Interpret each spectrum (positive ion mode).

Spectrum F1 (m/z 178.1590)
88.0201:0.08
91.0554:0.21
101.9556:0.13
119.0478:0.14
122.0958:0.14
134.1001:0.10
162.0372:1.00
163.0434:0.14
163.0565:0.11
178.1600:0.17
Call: Best ion formula, uncertain: C12H20N+. This spectrum alone may not be enough to confirm it. Some main peaks are unassigned, so the spectrum may be mixed. Eluted at 37.5 min.

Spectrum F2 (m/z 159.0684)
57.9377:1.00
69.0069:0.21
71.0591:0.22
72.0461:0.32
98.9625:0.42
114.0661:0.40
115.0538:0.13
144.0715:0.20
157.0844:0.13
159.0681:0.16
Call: By mass alone: 115.0538 C9H7+. Eluted at 38.9 min.

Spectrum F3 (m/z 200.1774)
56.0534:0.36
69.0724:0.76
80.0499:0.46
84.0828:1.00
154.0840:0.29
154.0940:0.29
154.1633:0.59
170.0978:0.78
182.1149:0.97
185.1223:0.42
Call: Unknown. Eluted at 37.3 min.

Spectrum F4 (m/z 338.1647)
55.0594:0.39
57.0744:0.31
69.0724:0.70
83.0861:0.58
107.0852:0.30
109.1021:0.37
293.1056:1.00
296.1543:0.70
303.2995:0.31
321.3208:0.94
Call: Mass differences fit C2H2O to 296.1543. By mass alone: 109.1021 C8H13+, 107.0852 C8H11+, 83.0861 C6H11+. Eluted at 37.6 min.

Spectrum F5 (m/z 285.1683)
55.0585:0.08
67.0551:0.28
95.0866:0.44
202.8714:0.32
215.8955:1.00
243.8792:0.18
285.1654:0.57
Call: By mass alone: 95.0866 C7H11+, 67.0551 C5H7+. Eluted at 36.9 min.

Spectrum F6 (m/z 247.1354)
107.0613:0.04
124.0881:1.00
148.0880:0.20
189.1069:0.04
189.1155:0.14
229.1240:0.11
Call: Formula candidates: C12H23O3S+ (score 0.17, explains 57%). Eluted at 38.8 min.

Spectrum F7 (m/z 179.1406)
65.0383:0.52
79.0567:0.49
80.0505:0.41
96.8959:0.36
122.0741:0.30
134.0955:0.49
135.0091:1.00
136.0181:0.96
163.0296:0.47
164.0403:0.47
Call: Unknown. Eluted at 38.4 min.

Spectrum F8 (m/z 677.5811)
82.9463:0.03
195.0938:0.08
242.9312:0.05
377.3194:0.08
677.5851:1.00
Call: Best ion formula, uncertain: C39H78N2NaO5+. This ion alone may not settle the call. Eluted at 37.5 min.

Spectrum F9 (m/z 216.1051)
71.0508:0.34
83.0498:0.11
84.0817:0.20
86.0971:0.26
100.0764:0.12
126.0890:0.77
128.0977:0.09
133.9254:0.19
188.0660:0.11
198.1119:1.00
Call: By mass alone: 100.0764 C5H10NO+, 86.0971 C5H12N+, 84.0817 C5H10N+, 83.0498 C5H7O+. Eluted at 38.5 min.

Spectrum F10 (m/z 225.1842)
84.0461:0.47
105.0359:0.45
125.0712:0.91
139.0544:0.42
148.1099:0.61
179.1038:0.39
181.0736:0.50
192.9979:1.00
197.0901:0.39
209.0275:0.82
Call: Unassigned. Eluted at 36.5 min.

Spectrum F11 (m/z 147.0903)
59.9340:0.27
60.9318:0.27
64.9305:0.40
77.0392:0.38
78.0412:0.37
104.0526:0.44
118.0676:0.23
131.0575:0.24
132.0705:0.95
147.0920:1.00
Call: Best ion formula, uncertain: C9H11N2+. This spectrum alone may not be enough to confirm it. Some main peaks are unassigned, so the spectrum may be mixed. Eluted at 38.0 min.

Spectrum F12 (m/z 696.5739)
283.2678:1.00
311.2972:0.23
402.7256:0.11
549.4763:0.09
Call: Best ion formula, uncertain: C41H78NO7+. Eluted at 36.8 min.

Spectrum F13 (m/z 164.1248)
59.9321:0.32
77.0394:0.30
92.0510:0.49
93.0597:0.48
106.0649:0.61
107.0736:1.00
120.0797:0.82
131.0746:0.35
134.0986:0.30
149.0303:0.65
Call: Not annotated. Eluted at 38.7 min.

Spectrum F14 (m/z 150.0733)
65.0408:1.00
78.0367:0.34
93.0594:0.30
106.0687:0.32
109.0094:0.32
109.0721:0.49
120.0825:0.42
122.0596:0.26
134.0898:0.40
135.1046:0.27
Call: Unassigned. Eluted at 37.4 min.

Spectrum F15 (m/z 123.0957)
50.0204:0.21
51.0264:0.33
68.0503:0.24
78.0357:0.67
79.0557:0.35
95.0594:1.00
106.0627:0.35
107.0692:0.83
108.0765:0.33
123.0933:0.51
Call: No annotation. Eluted at 36.6 min.

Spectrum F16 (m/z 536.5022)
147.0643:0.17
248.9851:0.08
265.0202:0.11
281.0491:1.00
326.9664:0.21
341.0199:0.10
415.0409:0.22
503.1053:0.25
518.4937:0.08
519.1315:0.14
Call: Reads as siloxane background ion. Estimated probability 0.95. Eluted at 37.8 min.

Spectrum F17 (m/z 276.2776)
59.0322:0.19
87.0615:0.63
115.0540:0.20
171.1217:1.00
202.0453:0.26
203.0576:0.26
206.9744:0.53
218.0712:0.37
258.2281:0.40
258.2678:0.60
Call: Mass differences fit H2O to 258.2678. Eluted at 38.5 min.

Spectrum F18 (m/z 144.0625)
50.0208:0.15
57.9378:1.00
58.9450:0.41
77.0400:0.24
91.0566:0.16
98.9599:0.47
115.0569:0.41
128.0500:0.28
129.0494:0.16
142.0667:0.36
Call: No confident match or formula. Eluted at 38.2 min.

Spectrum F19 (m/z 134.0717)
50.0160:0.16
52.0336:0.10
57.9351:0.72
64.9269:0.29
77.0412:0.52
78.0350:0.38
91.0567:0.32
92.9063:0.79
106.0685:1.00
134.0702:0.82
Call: By mass alone: 78.0350 C5H4N+. Eluted at 37.9 min.

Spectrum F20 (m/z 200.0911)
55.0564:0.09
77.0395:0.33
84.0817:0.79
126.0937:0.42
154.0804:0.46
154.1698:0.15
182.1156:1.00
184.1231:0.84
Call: By mass alone: 84.0817 C5H10N+, 77.0395 C6H5+. Eluted at 36.6 min.

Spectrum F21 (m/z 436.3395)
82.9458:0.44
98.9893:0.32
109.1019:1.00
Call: Best ion formula, uncertain: C26H46NO4+. Estimated probability 0.64. Eluted at 36.5 min.
Peaks:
109.1019 C8H13+

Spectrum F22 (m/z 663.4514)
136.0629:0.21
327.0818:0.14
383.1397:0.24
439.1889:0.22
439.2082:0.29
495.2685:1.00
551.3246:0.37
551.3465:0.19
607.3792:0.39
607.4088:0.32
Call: [M+H]+ of C42H63O4P; best candidate, uncertain: Tris(2,4-di-tert-butylphenyl)phosphate, CC(C)(C)c1ccc(OP(=O)(Oc2ccc(C(C)(C)C)cc2C(C)(C)C)Oc2ccc(C(C)(C)C)cc2C(C)(C)C)c(C(C)(C)C)c1. Eluted at 36.8 min.

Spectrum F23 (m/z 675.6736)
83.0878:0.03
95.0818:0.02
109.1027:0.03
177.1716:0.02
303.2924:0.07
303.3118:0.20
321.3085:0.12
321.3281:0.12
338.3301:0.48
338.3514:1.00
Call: Composition C44H87N2O2+; not identified further. A better scan would help confirm this. Eluted at 36.4 min.

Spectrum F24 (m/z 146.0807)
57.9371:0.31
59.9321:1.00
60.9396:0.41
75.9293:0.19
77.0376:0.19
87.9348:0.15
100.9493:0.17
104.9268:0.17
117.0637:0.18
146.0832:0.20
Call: Best ion formula, uncertain: C6H12NO3+. Some main peaks are unassigned, so the spectrum may be mixed. Eluted at 36.6 min.

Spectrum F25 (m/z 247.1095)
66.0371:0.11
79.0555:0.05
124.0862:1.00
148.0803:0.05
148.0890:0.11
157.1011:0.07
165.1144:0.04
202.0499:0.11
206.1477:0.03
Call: By mass alone: 157.1011 C12H13+, 79.0555 C6H7+. Eluted at 37.4 min.

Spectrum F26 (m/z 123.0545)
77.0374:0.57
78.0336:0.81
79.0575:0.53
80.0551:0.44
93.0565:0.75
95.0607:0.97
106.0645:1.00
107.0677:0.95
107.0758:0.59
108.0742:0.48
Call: Ion C6H7N2O+, likely [M+H]+ of C6H6N2O; structure open. Eluted at 36.5 min.

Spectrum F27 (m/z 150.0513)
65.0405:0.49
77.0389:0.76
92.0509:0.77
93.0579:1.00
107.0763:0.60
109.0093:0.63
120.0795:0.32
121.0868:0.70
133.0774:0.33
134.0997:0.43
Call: By mass alone: 77.0389 C6H5+. Eluted at 38.4 min.

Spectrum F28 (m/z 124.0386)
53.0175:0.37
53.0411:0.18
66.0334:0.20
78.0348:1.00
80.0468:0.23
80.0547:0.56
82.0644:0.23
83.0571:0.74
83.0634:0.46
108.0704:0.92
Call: Ion C6H6NO2+, likely [M+H]+ of C6H5NO2; structure open. Eluted at 37.9 min.

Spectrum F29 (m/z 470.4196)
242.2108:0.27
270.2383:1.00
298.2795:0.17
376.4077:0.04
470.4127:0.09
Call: Composition C28H56NO4+; not identified further. Some main peaks are unassigned, so the spectrum may be mixed. Eluted at 37.3 min.

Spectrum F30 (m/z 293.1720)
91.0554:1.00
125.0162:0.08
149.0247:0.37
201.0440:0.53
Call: Ion C17H25O4+, likely [M+H]+ of C17H24O4; structure open. Class: Benzene and substituted derivatives. Estimated probability 0.73. Eluted at 38.9 min.
Ranked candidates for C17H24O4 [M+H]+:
0.08 10-oxo-10-phenylmethoxydecanoic acid, O=C(O)CCCCCCCCC(=O)OCc1ccccc1
0.06 6-O-benzyl 1-O-butyl hexanedioate, CCCCOC(=O)CCCCC(=O)OCc1ccccc1
0.86 something else
Peaks:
91.0554 C7H7+

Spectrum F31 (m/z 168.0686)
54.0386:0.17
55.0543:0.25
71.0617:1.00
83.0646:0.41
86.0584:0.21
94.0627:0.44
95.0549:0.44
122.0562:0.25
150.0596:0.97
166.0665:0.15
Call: Mass differences fit H2O to 150.0596. Eluted at 38.2 min.

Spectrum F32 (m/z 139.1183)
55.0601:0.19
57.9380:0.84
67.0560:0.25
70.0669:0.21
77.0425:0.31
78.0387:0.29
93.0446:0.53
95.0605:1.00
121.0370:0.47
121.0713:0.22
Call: No annotation. Eluted at 38.2 min.

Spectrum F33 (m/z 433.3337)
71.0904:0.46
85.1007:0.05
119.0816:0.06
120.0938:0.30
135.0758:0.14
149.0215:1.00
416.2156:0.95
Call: By mass alone: 119.0816 C4H11N2O2+, 85.1007 C6H13+. Eluted at 37.5 min.

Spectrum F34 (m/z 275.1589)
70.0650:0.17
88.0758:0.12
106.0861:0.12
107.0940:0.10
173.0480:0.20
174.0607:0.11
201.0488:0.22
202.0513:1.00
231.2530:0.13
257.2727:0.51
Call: By mass alone: 106.0861 C4H12NO2+, 88.0758 C4H10NO+, 70.0650 C4H8N+. Eluted at 38.4 min.

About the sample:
Source given for the study: vinegar
Instrument: Agilent 5977B,  TripleTOF5600
Material: commercial vinegar
Title: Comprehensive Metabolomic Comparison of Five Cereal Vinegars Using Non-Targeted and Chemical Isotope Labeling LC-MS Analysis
